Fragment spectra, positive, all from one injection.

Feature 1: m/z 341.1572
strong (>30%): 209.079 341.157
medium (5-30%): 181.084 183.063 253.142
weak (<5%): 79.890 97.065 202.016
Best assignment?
Likely formula C15H26O7 ([M+Na]+, ion C15H26NaO7+). Elutes at 887 s.
Assigned peaks: 341.157 = C15H26NaO7+ (precursor); 209.079 = C9H14NaO4+; 183.063 = C7H12NaO4+; 181.084 = C8H14NaO3+; 97.065 = C6H9O+

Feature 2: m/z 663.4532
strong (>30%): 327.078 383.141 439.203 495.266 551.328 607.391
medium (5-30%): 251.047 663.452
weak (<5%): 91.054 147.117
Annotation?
Mass differences fit C4H8 to 607.391. Ranked ion formulas (unconfirmed): C42H64O4P+ 0.69. The first would be C42H63O4P as [M+H]+. If C42H64O4P+: main product ions: 607.391 C38H56O4P+, 551.328 C34H48O4P+, 495.266 C30H40O4P+, 439.203 C26H32O4P+, 383.141 C22H24O4P+, 327.078 C18H16O4P+, 251.047 C12H12O4P+, 147.117 C11H15+. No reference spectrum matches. Elutes at 866 s.

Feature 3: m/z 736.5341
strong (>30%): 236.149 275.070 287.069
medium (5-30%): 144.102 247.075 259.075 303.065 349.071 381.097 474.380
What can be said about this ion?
A weak lead: HexCer 34:2;O3, C40H75NO9, [M+Na]+. This ion alone may not settle the call. Elutes at 844 s.
Assigned peaks: 474.380 = C26H52NO6+; 247.075 = C17H11O2+; 236.149 = C10H22NO5+; 144.102 = C7H14NO2+

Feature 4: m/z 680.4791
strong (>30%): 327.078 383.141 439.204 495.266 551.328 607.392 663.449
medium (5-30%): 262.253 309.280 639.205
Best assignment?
[M+NH4]+ of C42H63O4P; best candidate, uncertain: Tris(2,4-di-tert-butylphenyl)phosphate, CC(C)(C)c1ccc(OP(=O)(Oc2ccc(C(C)(C)C)cc2C(C)(C)C)Oc2ccc(C(C)(C)C)cc2C(C)(C)C)c(C(C)(C)C)c1. Elutes at 872 s.
Candidates for C42H63O4P [M+NH4]+, with the chance of each: Tris(2,4-di-tert-butylphenyl)phosphate, CC(C)(C)c1ccc(OP(=O)(Oc2ccc(C(C)(C)C)cc2C(C)(C)C)Oc2ccc(C(C)(C)C)cc2C(C)(C)C)c(C(C)(C)C)c1, p=0.66; something else, p=0.34
Assigned peaks: 607.392 = C38H56O4P+ loss of C4H11N; 551.328 = C34H48O4P+; 495.266 = C30H40O4P+; 439.204 = C26H32O4P+; 383.141 = C22H24O4P+; 327.078 = C18H16O4P+; 262.253 = C18H32N+

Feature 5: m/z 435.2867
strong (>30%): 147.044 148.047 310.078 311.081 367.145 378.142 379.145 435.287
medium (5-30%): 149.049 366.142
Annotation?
Ion formula C27H40NaO3+; adduct and structure open. This ion alone may not settle the call. Much of the strong signal is not assigned to this ion. Elutes at 843 s.

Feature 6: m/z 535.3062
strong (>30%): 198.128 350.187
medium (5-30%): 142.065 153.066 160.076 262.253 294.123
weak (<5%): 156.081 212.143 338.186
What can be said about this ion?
By mass alone: 153.066 C7H9N2O2+, 142.065 C10H8N+. Ranked ion formulas (unconfirmed): C34H39N4O2+ 0.15. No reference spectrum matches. Elutes at 840 s.

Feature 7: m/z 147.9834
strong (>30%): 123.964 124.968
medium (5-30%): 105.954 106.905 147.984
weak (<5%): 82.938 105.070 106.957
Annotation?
Likely inorganic or metal-containing ion. Elutes at 917 s.

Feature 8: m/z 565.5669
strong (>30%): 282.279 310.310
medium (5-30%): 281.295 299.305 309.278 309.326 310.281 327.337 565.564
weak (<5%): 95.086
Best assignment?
[M+H]+ of C36H72N2O2; probably N-[2-(hexadecanoylamino)ethyl]octadecanamide, CCCCCCCCCCCCCCCCCC(=O)NCCNC(=O)CCCCCCCCCCCCCCC or a near isomer. Elutes at 856 s.
Candidates for C36H72N2O2 [M+H]+, with the chance of each: N-[2-(hexadecanoylamino)ethyl]octadecanamide, CCCCCCCCCCCCCCCCCC(=O)NCCNC(=O)CCCCCCCCCCCCCCC, p=0.72; something else, p=0.28
Assigned peaks: 565.564 = C36H73N2O2+ (precursor); 327.337 = C20H43N2O+; 310.310 = C20H40NO+; 309.326 = C20H41N2+; 309.278 = C20H37O2+; 299.305 = C18H39N2O+; 282.279 = C18H36NO+; 281.295 = C18H37N2+

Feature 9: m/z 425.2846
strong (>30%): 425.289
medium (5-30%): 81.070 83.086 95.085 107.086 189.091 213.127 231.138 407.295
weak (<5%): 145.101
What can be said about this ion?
By mass alone: 145.101 C11H13+, 107.086 C8H11+, 95.085 C7H11+, 83.086 C6H11+, 81.070 C6H9+. No confident formula. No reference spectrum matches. Elutes at 828 s.

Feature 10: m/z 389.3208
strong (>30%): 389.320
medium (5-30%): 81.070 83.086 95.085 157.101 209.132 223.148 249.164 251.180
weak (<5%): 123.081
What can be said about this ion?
Ion formula probably C29H41+. Elutes at 824 s.
Assigned peaks: 389.320 = C29H41+ (precursor); 251.180 = C19H23+; 249.164 = C19H21+; 223.148 = C17H19+; 209.132 = C16H17+; 157.101 = C12H13+; 95.085 = C7H11+; 83.086 = C6H11+; 81.070 = C6H9+

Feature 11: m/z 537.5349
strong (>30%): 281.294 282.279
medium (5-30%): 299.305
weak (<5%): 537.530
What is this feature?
[M+H]+ of C34H68N2O2; probably N-[2-(hexadecanoylamino)ethyl]hexadecanamide, CCCCCCCCCCCCCCCC(=O)NCCNC(=O)CCCCCCCCCCCCCCC or a near isomer. Elutes at 907 s.
Candidates for C34H68N2O2 [M+H]+, with the chance of each: N-[2-(hexadecanoylamino)ethyl]hexadecanamide, CCCCCCCCCCCCCCCC(=O)NCCNC(=O)CCCCCCCCCCCCCCC, p=0.73; 2-hexyl-N-[2-(2-hexyldecanoylamino)ethyl]decanamide, CCCCCCCCC(CCCCCC)C(=O)NCCNC(=O)C(CCCCCC)CCCCCCCC, p=0.04; something else, p=0.23
Assigned peaks: 537.530 = C34H69N2O2+ (precursor); 299.305 = C18H39N2O+; 282.279 = C18H36NO+; 281.294 = C18H37N2+

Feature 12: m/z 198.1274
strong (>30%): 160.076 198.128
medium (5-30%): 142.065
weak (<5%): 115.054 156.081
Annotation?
Ion formula C14H16N+; adduct and structure open. Elutes at 841 s.

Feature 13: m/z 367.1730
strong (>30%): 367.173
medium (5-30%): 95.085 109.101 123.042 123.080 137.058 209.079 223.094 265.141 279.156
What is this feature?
Likely formula C17H28O7 ([M+Na]+, ion C17H28NaO7+). Elutes at 852 s.
Assigned peaks: 367.173 = C17H28NaO7+ (precursor); 279.156 = C14H24NaO4+ loss of C3H4O3; 265.141 = C13H22NaO4+; 223.094 = C10H16NaO4+; 209.079 = C9H14NaO4+; 137.058 = C6H10NaO2+; 123.080 = C8H11O+; 123.042 = C5H8NaO2+; 109.101 = C8H13+; 95.085 = C7H11+

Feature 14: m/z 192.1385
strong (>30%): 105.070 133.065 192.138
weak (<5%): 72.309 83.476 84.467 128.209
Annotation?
Ion formula C12H18NO+; adduct and structure open. Elutes at 919 s.
Candidates for C12H18NO [M]+, with the chance of each: trimethyl-[2-(4-methylphenyl)-2-oxoethyl]azanium, Cc1ccc(C(=O)C[N+](C)(C)C)cc1, p=0.39; something else, p=0.61
Assigned peaks: 192.138 = C12H18NO+ (precursor); 133.065 = C9H9O+ loss of C3H9N; 105.070 = C8H9+ loss of C4H9NO

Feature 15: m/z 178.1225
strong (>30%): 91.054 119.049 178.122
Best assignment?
Ion formula C11H16NO+; adduct and structure open. Elutes at 911 s.
Candidates for C11H16NO [M]+, with the chance of each: trimethyl(phenacyl)azanium, C[N+](C)(C)CC(=O)c1ccccc1, p=0.28; (2-formylphenyl)methyl-trimethylazanium, C[N+](C)(C)Cc1ccccc1C=O, p=0.18; [(E)-2-(4-hydroxyphenyl)ethenyl]-trimethylazanium, C[N+](C)(C)C=Cc1ccc(O)cc1, p=0.13; trimethyl-(4-methylbenzoyl)azanium, Cc1ccc(C(=O)[N+](C)(C)C)cc1, p=0.05; something else, p=0.36
Assigned peaks: 178.122 = C11H16NO+ (precursor); 119.049 = C8H7O+ loss of C3H9N; 91.054 = C7H7+ loss of C4H9NO

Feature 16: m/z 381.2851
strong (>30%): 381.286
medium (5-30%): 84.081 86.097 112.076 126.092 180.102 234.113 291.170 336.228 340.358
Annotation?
Ion formula probably C20H37N4O3+. A better scan would help confirm this. Elutes at 861 s.
Candidates for C20H36N4O3 [M+H]+, with the chance of each: CCCCN1C(=O)C(CC(=O)NCCCN(C)C)CC(C(=O)N(C)C)=C1C, p=0.37; something else, p=0.63
Assigned peaks: 381.286 = C20H37N4O3+ (precursor); 336.228 = C18H30N3O3+ loss of C2H7N; 180.102 = C10H14NO2+; 126.092 = C7H12NO+; 112.076 = C6H10NO+; 86.097 = C5H12N+; 84.081 = C5H10N+

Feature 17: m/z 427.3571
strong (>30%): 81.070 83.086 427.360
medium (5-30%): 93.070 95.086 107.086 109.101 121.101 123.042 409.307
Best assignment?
Ranked ion formulas (unconfirmed): C29H47O2+ 0.82. If C29H47O2+: fragments: 121.101 C9H13+, 109.101 C8H13+, 107.086 C8H11+, 95.086 C7H11+, 93.070 C7H9+, 83.086 C6H11+, 81.070 C6H9+. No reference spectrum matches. Elutes at 849 s.

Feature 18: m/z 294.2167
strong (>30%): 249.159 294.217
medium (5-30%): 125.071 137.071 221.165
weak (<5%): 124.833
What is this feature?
Mass differences fit C2H7N to 249.159. By mass alone: 137.071 C7H9N2O+. Ranked ion formulas (unconfirmed): C16H28N3O2+ 0.26. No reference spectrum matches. Elutes at 895 s.

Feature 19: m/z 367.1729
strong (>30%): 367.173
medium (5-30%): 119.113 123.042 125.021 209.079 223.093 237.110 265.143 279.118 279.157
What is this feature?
Ion formula probably C17H28NaO7+. A better scan would help confirm this. Elutes at 886 s.
Assigned peaks: 367.173 = C17H28NaO7+ (precursor); 279.157 = C14H24NaO4+ loss of C3H4O3; 265.143 = C15H21O4+; 237.110 = C11H18NaO4+; 223.093 = C10H16NaO4+; 209.079 = C9H14NaO4+; 125.021 = C4H6NaO3+; 123.042 = C5H8NaO2+

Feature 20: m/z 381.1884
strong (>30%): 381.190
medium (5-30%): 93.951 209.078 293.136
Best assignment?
Ion formula probably C18H30NaO7+. Elutes at 882 s.
Assigned peaks: 381.190 = C18H30NaO7+ (precursor); 293.136 = C14H22NaO5+ loss of C4H8O2; 209.078 = C9H14NaO4+

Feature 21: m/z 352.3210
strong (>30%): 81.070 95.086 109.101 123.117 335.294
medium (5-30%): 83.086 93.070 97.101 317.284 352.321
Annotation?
A weak lead: FA 22:3, C22H38O2, [M+NH4]+. Elutes at 829 s.
Assigned peaks: 352.321 = C22H42NO2+ (precursor); 335.294 = C22H39O2+ loss of NH3; 317.284 = C22H37O+ loss of H2O + NH3; 123.117 = C9H15+; 109.101 = C8H13+; 97.101 = C7H13+; 95.086 = C7H11+; 93.070 = C7H9+; 83.086 = C6H11+; 81.070 = C6H9+

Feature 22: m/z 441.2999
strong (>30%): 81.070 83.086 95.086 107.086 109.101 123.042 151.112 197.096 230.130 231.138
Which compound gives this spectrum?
Ion formula probably C28H41O4+. Elutes at 834 s.
Assigned peaks: 231.138 = C15H19O2+; 230.130 = C15H18O2+•; 197.096 = C14H13O+; 151.112 = C10H15O+; 109.101 = C8H13+; 107.086 = C8H11+; 95.086 = C7H11+; 83.086 = C6H11+; 81.070 = C6H9+

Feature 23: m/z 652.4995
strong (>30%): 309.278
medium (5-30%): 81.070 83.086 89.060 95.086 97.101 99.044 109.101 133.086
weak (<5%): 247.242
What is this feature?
[M+NH4]+ of C34H66O10; a weak lead is CCCCCCCCC=CCCCCCCCC(=O)OCCOCCOCCOCCOCCOCCOCCOCCO or something close to it. Elutes at 855 s.
Candidates for C34H66O10 [M+NH4]+, with the chance of each: CCCCCCCCC=CCCCCCCCC(=O)OCCOCCOCCOCCOCCOCCOCCOCCO, p=0.56; something else, p=0.44
Assigned peaks: 309.278 = C20H37O2+; 247.242 = C18H31+; 109.101 = C8H13+; 99.044 = C5H7O2+; 97.101 = C7H13+; 95.086 = C7H11+; 83.086 = C6H11+; 81.070 = C6H9+

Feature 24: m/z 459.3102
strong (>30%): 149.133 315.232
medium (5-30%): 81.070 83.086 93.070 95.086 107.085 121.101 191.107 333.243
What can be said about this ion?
[M+H]+ of C28H42O5; a weak lead is Chaxine B, CC(C)C(C)C=CC(C)C1CCC2C(=CC(=O)OC3(C)CCC(O)CC3=O)C(=O)CCC21C or something close to it. Elutes at 829 s.
Candidates for C28H42O5 [M+H]+, with the chance of each: Chaxine B, CC(C)C(C)C=CC(C)C1CCC2C(=CC(=O)OC3(C)CCC(O)CC3=O)C(=O)CCC21C, p=0.34; CC(C)C(C)C=CC(C)C1CCC2C(=CC(=O)OC3CCC(C)(O)C(=O)C3)C(=O)CCC21C, p=0.11; something else, p=0.55
Assigned peaks: 333.243 = C21H33O3+; 315.232 = C21H31O2+; 191.107 = C12H15O2+; 149.133 = C11H17+; 121.101 = C9H13+; 107.085 = C8H11+; 95.086 = C7H11+; 93.070 = C7H9+; 83.086 = C6H11+; 81.070 = C6H9+

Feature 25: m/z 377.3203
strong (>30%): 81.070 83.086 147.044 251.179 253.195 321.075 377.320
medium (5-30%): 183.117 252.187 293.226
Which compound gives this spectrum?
Ion formula C28H41+; adduct and structure open. Class: Steroids and steroid derivatives. Elutes at 837 s.
Candidates, with the chance of each: CC(C)C(C)C=CC(C)C1CCC2C3=CC=C4C=CCCC4(C)C3=CCC21C as [M+H]+, p=0.10; 1alpha-hydroxyvitamin D2, C=C1C(=CC=C2CCCC3(C)C2CCC3C(C)C=CC(C)C(C)C)CC(O)CC1O as [M+H-2H2O]+, p=0.03; something else, p=0.87
Assigned peaks: 377.320 = C28H41+ (precursor); 293.226 = C22H29+ loss of C6H12; 253.195 = C19H25+; 252.187 = C19H24+•; 251.179 = C19H23+; 183.117 = C14H15+; 83.086 = C6H11+; 81.070 = C6H9+

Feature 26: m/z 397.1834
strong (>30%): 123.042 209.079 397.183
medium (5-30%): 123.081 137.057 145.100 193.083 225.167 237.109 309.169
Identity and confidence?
Ion formula probably C18H30NaO8+. Elutes at 881 s.
Candidates for C18H30O8 [M+Na]+, with the chance of each: tetraethyl hexane-1,1,6,6-tetracarboxylate, CCOC(=O)C(CCCCC(C(=O)OCC)C(=O)OCC)C(=O)OCC, p=0.29; something else, p=0.71
Assigned peaks: 397.183 = C18H30NaO8+ (precursor); 309.169 = C17H25O5+ loss of CH5NaO3; 209.079 = C9H14NaO4+; 193.083 = C9H14NaO3+; 145.100 = C11H13+; 137.057 = C6H10NaO2+; 123.081 = C8H11O+; 123.042 = C5H8NaO2+

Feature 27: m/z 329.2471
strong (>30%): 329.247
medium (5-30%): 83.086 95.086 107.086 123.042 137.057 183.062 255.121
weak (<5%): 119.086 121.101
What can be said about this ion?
Ion formula probably C22H33O2+. Elutes at 841 s.
Assigned peaks: 329.247 = C22H33O2+ (precursor); 121.101 = C9H13+; 119.086 = C9H11+; 107.086 = C8H11+; 95.086 = C7H11+; 83.086 = C6H11+

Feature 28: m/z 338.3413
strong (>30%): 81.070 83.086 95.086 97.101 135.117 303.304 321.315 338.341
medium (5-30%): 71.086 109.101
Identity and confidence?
Likely formula C22H43NO ([M+H]+, ion C22H44NO+). Elutes at 854 s.
Assigned peaks: 338.341 = C22H44NO+ (precursor); 321.315 = C22H41O+ loss of NH3; 303.304 = C22H39+ loss of H2O + NH3; 135.117 = C10H15+; 109.101 = C8H13+; 97.101 = C7H13+; 95.086 = C7H11+; 83.086 = C6H11+; 81.070 = C6H9+; 71.086 = C5H11+

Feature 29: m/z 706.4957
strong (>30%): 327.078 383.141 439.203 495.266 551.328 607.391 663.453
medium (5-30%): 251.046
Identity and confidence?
Ranked ion formulas (unconfirmed): C44H69NO4P+ 0.11. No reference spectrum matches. Elutes at 870 s.

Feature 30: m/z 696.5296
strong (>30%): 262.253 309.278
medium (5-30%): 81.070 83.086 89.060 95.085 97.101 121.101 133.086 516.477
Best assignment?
By mass alone: 133.086 C6H13O3+, 121.101 C9H13+, 97.101 C7H13+, 95.085 C7H11+, 89.060 C4H9O2+, 83.086 C6H11+, 81.070 C6H9+. Often a marker: 89.060 (polyethylene glycol unit); isomers are possible. No confident formula. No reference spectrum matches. Elutes at 854 s.

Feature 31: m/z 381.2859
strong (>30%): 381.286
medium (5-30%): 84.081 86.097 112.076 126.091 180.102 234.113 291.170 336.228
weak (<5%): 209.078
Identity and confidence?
Ion formula probably C20H37N4O3+. A better scan would help confirm this. Elutes at 827 s.
Candidates for C20H36N4O3 [M+H]+, with the chance of each: CCCCN1C(=O)C(CC(=O)NCCCN(C)C)CC(C(=O)N(C)C)=C1C, p=0.25; something else, p=0.75
Assigned peaks: 381.286 = C20H37N4O3+ (precursor); 336.228 = C18H30N3O3+ loss of C2H7N; 180.102 = C10H14NO2+; 126.091 = C7H12NO+; 112.076 = C6H10NO+; 86.097 = C5H12N+; 84.081 = C5H10N+

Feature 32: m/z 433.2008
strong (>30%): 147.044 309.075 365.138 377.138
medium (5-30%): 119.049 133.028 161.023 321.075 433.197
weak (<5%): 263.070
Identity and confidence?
[M+H]+ of C27H28O5; a weak lead is aspulvinone H, CC(C)=CCc1cc(C=C2OC(=O)C(c3ccc(O)c(CC=C(C)C)c3)=C2O)ccc1O or something close to it. Elutes at 831 s.
Candidates for C27H28O5 [M+H]+, with the chance of each: aspulvinone H, CC(C)=CCc1cc(C=C2OC(=O)C(c3ccc(O)c(CC=C(C)C)c3)=C2O)ccc1O, p=0.24; something else, p=0.76
Assigned peaks: 433.197 = C27H29O5+ (precursor); 377.138 = C23H21O5+ loss of C4H8; 365.138 = C22H21O5+ loss of C5H8; 321.075 = C19H13O5+; 309.075 = C18H13O5+; 263.070 = C17H11O3+; 161.023 = C9H5O3+; 147.044 = C9H7O2+; 133.028 = C8H5O2+; 119.049 = C8H7O+

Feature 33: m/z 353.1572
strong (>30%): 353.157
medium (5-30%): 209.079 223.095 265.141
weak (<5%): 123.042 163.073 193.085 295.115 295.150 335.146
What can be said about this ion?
Likely formula C16H26O7 ([M+Na]+, ion C16H26NaO7+). A better scan would help confirm this. Elutes at 886 s.
Assigned peaks: 353.157 = C16H26NaO7+ (precursor); 335.146 = C16H24NaO6+ loss of H2O; 295.115 = C13H20NaO6+ loss of C3H6O; 265.141 = C13H22NaO4+ loss of C3H4O3; 223.095 = C10H16NaO4+; 209.079 = C9H14NaO4+; 163.073 = C8H12NaO2+; 123.042 = C5H8NaO2+

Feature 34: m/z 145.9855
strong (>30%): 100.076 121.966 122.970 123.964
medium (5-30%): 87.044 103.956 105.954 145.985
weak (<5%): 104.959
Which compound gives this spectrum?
Likely inorganic or metal-containing ion. Elutes at 924 s.

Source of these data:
Sample origin: Ampelomyces
Mass spectrometer: Q Exactive
Study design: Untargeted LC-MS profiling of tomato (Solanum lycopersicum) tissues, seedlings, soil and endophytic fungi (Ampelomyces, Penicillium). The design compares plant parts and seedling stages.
Sample metadata: extract: methanol-water (1:1); material: fungal Mycelia; method: Scherzo column, positive ESI, Q Exactive
Title: Tomato Endophyte Positive Mode
